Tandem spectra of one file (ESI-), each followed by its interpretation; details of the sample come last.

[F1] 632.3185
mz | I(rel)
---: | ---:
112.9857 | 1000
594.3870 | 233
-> Best ion formula, uncertain: C28H52NNaO11P-. This ion alone may not settle the call.
Fragment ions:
- 112.9857 C2H2NaO4-

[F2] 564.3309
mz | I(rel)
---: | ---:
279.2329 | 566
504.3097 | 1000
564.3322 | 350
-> Likely formula C26H50NO7P ([M+HCOO]-, ion C27H51NO9P-). Class: Glycerophospholipids.
Fragment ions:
- 279.2329 C18H31O2-
- 504.3097 C25H47NO7P- (C2H4O2 lost)
- 564.3322 C27H51NO9P- precursor

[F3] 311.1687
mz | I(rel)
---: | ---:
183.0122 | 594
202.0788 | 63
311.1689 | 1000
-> Tentatively 4-undecan-2-ylbenzenesulfonic acid, CCCCCCCCCC(C)c1ccc(S(=O)(=O)O)cc1 or a related isomer (C17H28O3S, [M-H]-). A better scan would help confirm this.
Chance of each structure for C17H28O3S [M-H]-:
- 4-undecan-2-ylbenzenesulfonic acid, CCCCCCCCCC(C)c1ccc(S(=O)(=O)O)cc1 14%
- 4-undecan-3-ylbenzenesulfonic acid, CCCCCCCCC(CC)c1ccc(S(=O)(=O)O)cc1 4%
- C11-LAS, CCCCCCC(CCCC)c1ccc(S(=O)(=O)O)cc1 3%
- not listed 79%
Fragment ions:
- 183.0122 C8H7O3S- (C9H20 lost)
- 311.1689 C17H27O3S- precursor

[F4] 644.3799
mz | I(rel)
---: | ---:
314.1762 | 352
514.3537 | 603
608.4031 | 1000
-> Likely formula C31H55N5O7 ([M+Cl]-, ion C31H55ClN5O7-). Class: Peptidomimetics. A better scan would help confirm this.
Fragment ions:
- 514.3537 C26H49ClN5O3- (C5H6O4 lost)
- 608.4031 C31H54N5O7- (HCl lost)

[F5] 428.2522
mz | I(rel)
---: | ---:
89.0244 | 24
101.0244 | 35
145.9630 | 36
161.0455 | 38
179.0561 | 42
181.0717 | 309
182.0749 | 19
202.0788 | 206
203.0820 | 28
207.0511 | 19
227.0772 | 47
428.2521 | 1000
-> Composition C26H35O5-; not identified further. The selected precursor is its M+1 isotope peak.

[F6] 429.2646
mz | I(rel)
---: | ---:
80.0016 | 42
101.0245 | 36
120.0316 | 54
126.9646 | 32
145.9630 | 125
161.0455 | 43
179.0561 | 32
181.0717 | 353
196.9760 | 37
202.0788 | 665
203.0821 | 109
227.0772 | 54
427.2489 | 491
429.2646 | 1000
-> Best ion formula, uncertain: C26H37O5-.

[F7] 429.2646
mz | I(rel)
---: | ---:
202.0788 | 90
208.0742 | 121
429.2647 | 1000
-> Likely formula C26H38O5 ([M-H]-, ion C26H37O5-). Class: Prenol lipids. A better scan would help confirm this.
Chance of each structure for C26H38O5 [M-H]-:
- COC(=O)C1=C(C)C(C)(CC=C(C)CCC=C(C)CCC2OC2(C)C)C(=O)C(C)=C1O 18%
- C=C1CCC(O)C(C)(C)C1CCC(C)=CCC1(C)C(=O)C(C)=C(O)C(C(=O)OC)=C1C 17%
- Simplicissin, COC(=O)C1=C(C)C2(C)CC3(OC2=C(C)C1=O)C(C)CCC1C(C)(C)C(O)CCC13C 3%
- COC(=O)C1=C(O)C(C)(CC=C(C)CCC=C(C)CCC2OC2(C)C)C(=O)C(C)=C1C 3%
- not listed 59%
Fragment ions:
- 208.0742 C11H12O4-•
- 429.2647 C26H37O5- precursor

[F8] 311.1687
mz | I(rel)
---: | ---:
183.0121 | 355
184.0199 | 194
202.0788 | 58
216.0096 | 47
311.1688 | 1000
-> Tentatively 4-undecan-2-ylbenzenesulfonic acid, CCCCCCCCCC(C)c1ccc(S(=O)(=O)O)cc1 or a related isomer (C17H28O3S, [M-H]-). Class: Benzene and substituted derivatives.
Chance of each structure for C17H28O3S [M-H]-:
- 4-undecan-2-ylbenzenesulfonic acid, CCCCCCCCCC(C)c1ccc(S(=O)(=O)O)cc1 16%
- 4-undecan-3-ylbenzenesulfonic acid, CCCCCCCCC(CC)c1ccc(S(=O)(=O)O)cc1 5%
- C11-LAS, CCCCCCC(CCCC)c1ccc(S(=O)(=O)O)cc1 4%
- not listed 75%
Fragment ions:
- 183.0121 C8H7O3S- (C9H20 lost)
- 184.0199 C8H8O3S-•
- 311.1688 C17H27O3S- precursor

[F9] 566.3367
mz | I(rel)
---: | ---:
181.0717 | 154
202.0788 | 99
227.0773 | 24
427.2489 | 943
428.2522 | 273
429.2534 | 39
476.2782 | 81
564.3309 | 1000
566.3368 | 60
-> Tentatively the lipid LPC 18:2 (C26H50NO7P, [M+HCOO]-). The selected precursor is its M+2 isotope peak.

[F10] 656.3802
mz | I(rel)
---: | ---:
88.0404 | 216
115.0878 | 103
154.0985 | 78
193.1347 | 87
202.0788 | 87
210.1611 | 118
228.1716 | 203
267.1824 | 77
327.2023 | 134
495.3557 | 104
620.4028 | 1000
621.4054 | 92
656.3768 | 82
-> Mass differences fit HCl to 620.4028. Fragments with one fitting formula: 154.0985 C7H12N3O-, 115.0878 C5H11N2O-, 88.0404 C3H6NO2-.

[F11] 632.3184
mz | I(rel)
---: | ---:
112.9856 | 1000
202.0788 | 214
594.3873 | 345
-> Best ion formula, uncertain: C28H52NNaO11P-. This ion alone may not settle the call.
Fragment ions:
- 112.9856 C2H2NaO4-

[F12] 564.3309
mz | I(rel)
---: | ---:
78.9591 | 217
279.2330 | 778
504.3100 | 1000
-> Likely formula C26H50NO7P ([M+HCOO]-, ion C27H51NO9P-).
Fragment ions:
- 78.9591 O3P-
- 279.2330 C18H31O2-
- 504.3100 C25H47NO7P- (C2H4O2 lost)

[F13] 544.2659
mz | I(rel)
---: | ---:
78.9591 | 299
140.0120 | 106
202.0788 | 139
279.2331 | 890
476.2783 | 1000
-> Likely the lipid LPE 18:2 (C23H44NO7P, [M-H+HCOONa]-). This ion alone may not settle the call.
Fragment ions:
- 78.9591 O3P-
- 279.2331 C18H31O2-
- 476.2783 C23H43NO7P- (CHNaO2 lost)

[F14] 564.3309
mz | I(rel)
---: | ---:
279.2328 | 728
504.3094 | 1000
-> Likely formula C26H50NO7P ([M+HCOO]-, ion C27H51NO9P-). Class: Glycerophospholipids.
Fragment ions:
- 279.2328 C18H31O2-
- 504.3094 C25H47NO7P- (C2H4O2 lost)

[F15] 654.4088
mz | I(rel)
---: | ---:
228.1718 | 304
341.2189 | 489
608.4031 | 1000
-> Composition C32H56N5O9-; not identified further.
Fragment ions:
- 228.1718 C11H22N3O2-
- 608.4031 C31H54N5O7- (CH2O2 lost)

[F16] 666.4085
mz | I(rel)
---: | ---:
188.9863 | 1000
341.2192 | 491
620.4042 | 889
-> Composition C33H56N5O9-; not identified further.
Fragment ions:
- 341.2192 C16H29N4O4-
- 620.4042 C32H54N5O7- (CH2O2 lost)

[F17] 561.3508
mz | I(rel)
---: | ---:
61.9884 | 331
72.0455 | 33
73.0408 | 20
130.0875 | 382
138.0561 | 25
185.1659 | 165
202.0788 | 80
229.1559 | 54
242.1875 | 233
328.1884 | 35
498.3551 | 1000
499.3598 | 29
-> Tentative formulas, best first: C26H49N4O9-, score 0.70. Assuming C26H49N4O9-: peaks explained: 242.1875 C12H24N3O2-, 229.1559 C11H21N2O3-, 185.1659 C10H21N2O-, 130.0875 C6H12NO2-.

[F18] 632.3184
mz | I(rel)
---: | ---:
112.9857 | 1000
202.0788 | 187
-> Composition C28H52NNaO11P-; not identified further. This ion alone may not settle the call.
Fragment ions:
- 112.9857 C2H2NaO4-

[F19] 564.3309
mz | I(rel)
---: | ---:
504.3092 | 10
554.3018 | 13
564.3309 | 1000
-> Composition C27H51NO9P-; not identified further. A better scan would help confirm this.

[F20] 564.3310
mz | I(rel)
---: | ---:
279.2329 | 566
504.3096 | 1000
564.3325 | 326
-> Likely formula C26H50NO7P ([M+HCOO]-, ion C27H51NO9P-). Class: Glycerophospholipids.
Fragment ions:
- 279.2329 C18H31O2-
- 504.3096 C25H47NO7P- (C2H4O2 lost)
- 564.3325 C27H51NO9P- precursor

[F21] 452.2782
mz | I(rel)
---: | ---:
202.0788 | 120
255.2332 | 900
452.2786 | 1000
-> Tentatively the lipid LPE 16:0 (C21H44NO7P, [M-H]-). A better scan would help confirm this.
Fragment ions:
- 255.2332 C16H31O2- (C5H12NO5P lost)
- 452.2786 C21H43NO7P- precursor

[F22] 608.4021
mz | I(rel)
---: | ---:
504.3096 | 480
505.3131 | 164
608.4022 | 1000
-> Likely formula C31H55N5O7 ([M-H]-, ion C31H54N5O7-). A better scan would help confirm this.

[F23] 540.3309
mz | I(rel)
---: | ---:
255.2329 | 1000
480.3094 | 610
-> Likely the lipid LPC 16:0 (C24H50NO7P, [M+HCOO]-).
Fragment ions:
- 255.2329 C16H31O2-
- 480.3094 C23H47NO7P- (C2H4O2 lost)

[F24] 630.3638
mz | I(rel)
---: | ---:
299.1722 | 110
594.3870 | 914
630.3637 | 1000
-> Likely formula C30H53N5O7 ([M+Cl]-, ion C30H53ClN5O7-).
Chance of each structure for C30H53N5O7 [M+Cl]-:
- CCCCCCCC1OC(=O)C(CC(C)C)NC(=O)C(C(C)C)NC(=O)C(C)NC(=O)C(C)NC(=O)CNC(=O)C1C 9%
- emericellamide D, CCCCCCC(C)C1CC(=O)NCC(=O)NC(C(C)C)C(=O)NC(CC(C)C)C(=O)NC(C)C(=O)NC(C)C(=O)O1 9%
- emericellamide C, CCCCCCCC1OC(=O)C(C)NC(=O)C(C)NC(=O)C(CC(C)C)NC(=O)C(C(C)C)NC(=O)CNC(=O)C1C 5%
- CCCCCCCCC1CC(=O)NCC(=O)NC(C(C)C)C(=O)NC(CC(C)C)C(=O)NC(C)C(=O)NC(C)C(=O)O1 (in silico) 3%
- not listed 74%
Fragment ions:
- 299.1722 C13H23N4O4-
- 594.3870 C30H52N5O7- (HCl lost)
- 630.3637 C30H53ClN5O7- precursor

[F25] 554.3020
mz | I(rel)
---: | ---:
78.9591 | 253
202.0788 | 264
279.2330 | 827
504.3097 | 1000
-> Best ion formula, uncertain: C26H50ClNO7P-. Class: Glycerophospholipids.
Fragment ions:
- 279.2330 C18H31O2-

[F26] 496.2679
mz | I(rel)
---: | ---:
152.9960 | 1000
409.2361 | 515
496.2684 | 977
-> Likely the lipid LPS 16:0 (C22H44NO9P, [M-H]-).
Fragment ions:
- 152.9960 C3H6O5P-
- 409.2361 C19H38O7P- (C3H5NO2 lost)
- 496.2684 C22H43NO9P- precursor

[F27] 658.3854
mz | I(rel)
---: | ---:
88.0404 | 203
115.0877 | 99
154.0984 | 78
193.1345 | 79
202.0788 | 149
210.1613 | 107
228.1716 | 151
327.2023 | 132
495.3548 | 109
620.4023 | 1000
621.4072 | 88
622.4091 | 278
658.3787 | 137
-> Mass differences fit HCl to 622.4091. Fragments with one fitting formula: 154.0984 C7H12N3O-, 115.0877 C5H11N2O-, 88.0404 C3H6NO2-.

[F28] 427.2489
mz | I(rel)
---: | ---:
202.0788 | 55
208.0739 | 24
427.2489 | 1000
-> Best ion formula, uncertain: C26H35O5-.
Fragment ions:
- 208.0739 C11H12O4-•
- 427.2489 C26H35O5- precursor

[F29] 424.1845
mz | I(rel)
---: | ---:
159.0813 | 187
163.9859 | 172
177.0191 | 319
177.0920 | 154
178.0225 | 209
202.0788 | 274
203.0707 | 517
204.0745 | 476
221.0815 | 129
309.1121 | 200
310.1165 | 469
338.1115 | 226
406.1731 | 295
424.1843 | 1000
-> Composition C25H27O6-; not identified further. The selected precursor is its M+1 isotope peak.
